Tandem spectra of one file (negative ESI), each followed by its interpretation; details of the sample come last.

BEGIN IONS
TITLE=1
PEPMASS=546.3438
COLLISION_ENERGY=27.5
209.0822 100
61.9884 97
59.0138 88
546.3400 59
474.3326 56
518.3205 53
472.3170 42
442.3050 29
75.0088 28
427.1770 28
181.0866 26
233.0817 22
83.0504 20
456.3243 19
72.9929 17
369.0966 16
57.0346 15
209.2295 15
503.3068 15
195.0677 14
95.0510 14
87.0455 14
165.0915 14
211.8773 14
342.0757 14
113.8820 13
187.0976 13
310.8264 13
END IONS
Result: Low-mass fragments fit 87.0455 C4H7O2-, 83.0504 C5H7O-, 75.0088 C2H3O3-, 72.9929 C2HO3-, 59.0138 C2H3O2-, 57.0346 C3H5O-. No confident formula. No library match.

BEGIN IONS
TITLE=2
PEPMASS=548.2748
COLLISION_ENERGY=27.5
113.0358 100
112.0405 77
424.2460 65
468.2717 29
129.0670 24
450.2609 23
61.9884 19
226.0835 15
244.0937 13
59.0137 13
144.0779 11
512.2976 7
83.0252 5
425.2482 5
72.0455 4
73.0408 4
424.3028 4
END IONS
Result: Low-mass fragments fit 144.0779 C5H10N3O2-, 129.0670 C5H9N2O2-, 113.0358 C4H5N2O2-, 112.0405 C5H6NO2-, 83.0252 C3H3N2O-, 59.0137 C2H3O2-. No confident formula. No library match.

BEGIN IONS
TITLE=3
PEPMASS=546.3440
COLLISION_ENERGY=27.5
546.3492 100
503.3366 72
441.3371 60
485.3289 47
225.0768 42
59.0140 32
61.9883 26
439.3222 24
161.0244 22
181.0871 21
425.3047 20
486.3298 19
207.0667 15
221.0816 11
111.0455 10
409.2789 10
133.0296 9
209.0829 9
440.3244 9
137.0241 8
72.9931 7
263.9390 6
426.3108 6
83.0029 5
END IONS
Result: Candidate ion formulas, none certain: C31H48NO7-, score 0.87. Under C31H48NO7-: fragment formulas: 503.3366 C30H47O6-, 485.3289 C30H45O5-, 441.3371 C29H45O3-, 439.3222 C29H43O3-, 225.0768 C11H13O5-, 221.0816 C12H13O4-, 209.0829 C11H13O4-, 207.0667 C11H11O4-, 181.0871 C10H13O3-, 161.0244 C9H5O3-, 137.0241 C7H5O3-, 133.0296 C8H5O2-, 111.0455 C6H7O2-, 72.9931 C2HO3-, 59.0140 C2H3O2-. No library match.

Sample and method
Species named by the depositors: Callistemon rigidus
Acquired on: Q Exactive
Study: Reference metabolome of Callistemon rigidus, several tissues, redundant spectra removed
